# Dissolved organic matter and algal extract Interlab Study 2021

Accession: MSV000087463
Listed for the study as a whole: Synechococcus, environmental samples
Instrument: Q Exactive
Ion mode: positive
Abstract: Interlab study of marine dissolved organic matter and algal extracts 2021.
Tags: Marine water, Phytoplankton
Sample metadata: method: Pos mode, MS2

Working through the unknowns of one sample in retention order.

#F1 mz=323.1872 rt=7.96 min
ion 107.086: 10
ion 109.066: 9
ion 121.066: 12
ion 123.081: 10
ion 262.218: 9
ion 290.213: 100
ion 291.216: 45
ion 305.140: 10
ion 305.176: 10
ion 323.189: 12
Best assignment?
The ion is C18H27O5+. This ion alone may not settle the call.

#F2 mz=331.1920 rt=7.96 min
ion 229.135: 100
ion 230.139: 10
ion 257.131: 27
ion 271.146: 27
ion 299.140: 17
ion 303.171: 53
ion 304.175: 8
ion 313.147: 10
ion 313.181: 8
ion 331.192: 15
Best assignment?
Best ion formula, uncertain: C20H27O4+. Much of the strong signal is not assigned to this ion.

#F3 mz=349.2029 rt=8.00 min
ion 81.071: 89 C6H9+
ion 95.087: 83 C7H11+
ion 107.087: 68 C8H11+
ion 119.086: 79 C9H11+
ion 123.081: 70
ion 289.145: 69 C17H21O4+ (C3H8O lost)
ion 303.161: 78 C18H23O4+ (C2H6O lost)
ion 331.156: 87
ion 331.192: 80 C20H27O4+ (H2O lost)
ion 349.203: 100 C20H29O5+ precursor
Annotation?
Likely formula C20H28O5 ([M+H]+, ion C20H29O5+). (p = 0.88)

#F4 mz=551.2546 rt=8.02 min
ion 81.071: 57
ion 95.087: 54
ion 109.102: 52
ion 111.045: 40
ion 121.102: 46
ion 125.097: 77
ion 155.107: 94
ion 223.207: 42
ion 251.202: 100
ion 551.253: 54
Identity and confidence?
Low-mass fragments fit 125.097 C8H13O+, 111.045 C6H7O2+, 109.102 C8H13+, 95.087 C7H11+, 81.071 C6H9+. Tentative formulas, best first: C25H43O11S+, score 0.09. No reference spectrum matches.

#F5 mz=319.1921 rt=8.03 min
ion 91.055: 92 C7H7+
ion 107.086: 62 C8H11+
ion 121.102: 63
ion 213.128: 61 C15H17O+ (C4H10O3 lost)
ion 255.139: 66 C17H19O2+ (C2H8O2 lost)
ion 259.137: 71
ion 273.150: 92 C17H21O3+ (C2H6O lost)
ion 301.146: 100
ion 301.181: 63 C19H25O3+ (H2O lost)
ion 319.193: 91 C19H27O4+ precursor
What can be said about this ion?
Likely formula C19H26O4 ([M+H]+, ion C19H27O4+). (p = 0.86)

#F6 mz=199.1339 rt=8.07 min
ion 57.035: 20 C3H5O+ (C8H14O2 lost)
ion 93.071: 18 C7H9+ (C4H10O3 lost)
ion 107.087: 11 C8H11+ (C3H8O3 lost)
ion 111.081: 18 C7H11O+ (C4H8O2 lost)
ion 121.102: 12
ion 135.118: 13 C10H15+ (CH2O2 + H2O lost)
ion 139.076: 100 C8H11O2+ (C3H8O lost)
ion 163.112: 25 C11H15O+ (2 H2O lost)
ion 167.071: 71
ion 181.123: 16 C11H17O2+ (H2O lost)
Which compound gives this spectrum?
Likely formula C11H18O3 ([M+H]+, ion C11H19O3+). (p = 0.79)

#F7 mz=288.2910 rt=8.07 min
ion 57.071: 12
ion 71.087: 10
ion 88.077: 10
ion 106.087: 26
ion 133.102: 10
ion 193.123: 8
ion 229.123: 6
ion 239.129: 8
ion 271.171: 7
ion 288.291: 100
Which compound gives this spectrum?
The ion is C17H38NO2+.

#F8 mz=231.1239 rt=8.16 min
ion 93.071: 24 C7H9+ (C4H10O5 lost)
ion 111.081: 17 C7H11O+ (C4H8O4 lost)
ion 121.066: 16 C8H9O+ (C3H10O4 lost)
ion 133.050: 14 C5H9O4+ (C6H10O lost)
ion 139.076: 100 C8H11O2+ (C3H8O3 lost)
ion 157.050: 17 C7H9O4+ (C4H10O lost)
ion 157.102: 15
ion 167.071: 63 C9H11O3+ (C2H8O2 lost)
ion 171.117: 16
ion 185.133: 14
Identity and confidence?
Likely formula C11H18O5 ([M+H]+, ion C11H19O5+). This scan alone may not settle the call. (p = 0.89)

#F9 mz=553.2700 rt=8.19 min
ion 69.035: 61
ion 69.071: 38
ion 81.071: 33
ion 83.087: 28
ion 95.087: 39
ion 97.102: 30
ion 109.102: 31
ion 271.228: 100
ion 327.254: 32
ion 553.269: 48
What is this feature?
Low-mass fragments fit 109.102 C8H13+, 97.102 C7H13+, 95.087 C7H11+, 83.087 C6H11+, 81.071 C6H9+, 69.071 C5H9+, 69.035 C4H5O+. Tentative formulas, best first: C25H45O11S+, score 0.09. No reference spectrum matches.

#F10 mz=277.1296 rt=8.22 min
ion 95.050: 9 C6H7O+ (C6H14O6 lost)
ion 107.086: 10 C8H11+ (C4H10O7 lost)
ion 129.019: 9 C5H5O4+ (C7H16O3 lost)
ion 133.050: 25 C5H9O4+ (C7H12O3 lost)
ion 133.102: 9
ion 157.050: 100 C7H9O4+ (C5H12O3 lost)
ion 171.118: 9
ion 217.123: 14
ion 231.139: 11
ion 259.134: 10
Which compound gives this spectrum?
Tentatively Triethyl citrate, CCOC(=O)CC(O)(CC(=O)OCC)C(=O)OCC (C12H20O7, [M+H]+). (p = 0.60).
Ranked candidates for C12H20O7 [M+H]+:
  Triethyl citrate, CCOC(=O)CC(O)(CC(=O)OCC)C(=O)OCC 0.60
  other 0.40

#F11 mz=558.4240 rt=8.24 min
ion 57.035: 8 C3H5O+
ion 59.050: 100 C3H7O+
ion 81.071: 3
ion 95.087: 4
ion 101.061: 6 C5H9O2+
ion 117.092: 35 C6H13O2+
ion 119.086: 3
ion 175.134: 11 C9H19O3+
ion 233.176: 5 C12H25O4+
ion 541.366: 5
Best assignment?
Likely PPG (9), CC(O)COC(C)COC(C)COC(C)COC(C)COC(C)COC(C)COC(C)COC(C)CO (C27H56O10, [M+NH4]+). Class: Organooxygen compounds. (p = 0.88).
Ranked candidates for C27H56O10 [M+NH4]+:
  PPG (9), CC(O)COC(C)COC(C)COC(C)COC(C)COC(C)COC(C)COC(C)COC(C)CO 0.88
  other 0.12

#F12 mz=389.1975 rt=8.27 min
ion 95.087: 32 C7H11+
ion 107.086: 36 C8H11+
ion 109.102: 32 C8H13+
ion 255.114: 75
ion 283.109: 47
ion 287.140: 100
ion 315.133: 32
ion 361.176: 38
ion 371.191: 32
ion 389.200: 32 C22H29O6+ precursor
Best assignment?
Likely formula C22H28O6 ([M+H]+, ion C22H29O6+). (p = 0.76)

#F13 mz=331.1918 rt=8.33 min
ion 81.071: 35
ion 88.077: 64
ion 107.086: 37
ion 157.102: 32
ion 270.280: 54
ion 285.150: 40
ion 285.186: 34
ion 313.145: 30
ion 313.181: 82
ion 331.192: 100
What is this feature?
Neutral losses: H2O to 313.181, CH2O2 to 285.186, C2H6O to 285.150. Low-mass fragments fit 157.102 C12H13+, 107.086 C8H11+, 88.077 C4H10NO+, 81.071 C6H9+. No confident formula. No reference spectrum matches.

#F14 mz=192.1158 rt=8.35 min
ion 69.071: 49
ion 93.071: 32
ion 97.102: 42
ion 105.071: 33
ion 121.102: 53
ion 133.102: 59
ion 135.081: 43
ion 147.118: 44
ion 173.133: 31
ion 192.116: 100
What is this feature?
Low-mass fragments fit 147.118 C11H15+, 105.071 C8H9+, 97.102 C7H13+, 93.071 C7H9+, 69.071 C5H9+. No confident formula. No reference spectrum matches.

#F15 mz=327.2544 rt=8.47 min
ion 57.071: 69 C4H9+
ion 69.071: 72 C5H9+
ion 81.071: 81 C6H9+
ion 83.087: 55 C6H11+
ion 85.066: 52 C5H9O+
ion 95.087: 87 C7H11+
ion 97.102: 44 C7H13+
ion 109.102: 63 C8H13+
ion 271.228: 51 C16H31O3+ (C3H4O lost)
ion 327.254: 100 C19H35O4+ precursor
Annotation?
Tentatively the lipid MG 16:1;O (C19H36O5, [M+H-H2O]+). (p = 0.53)
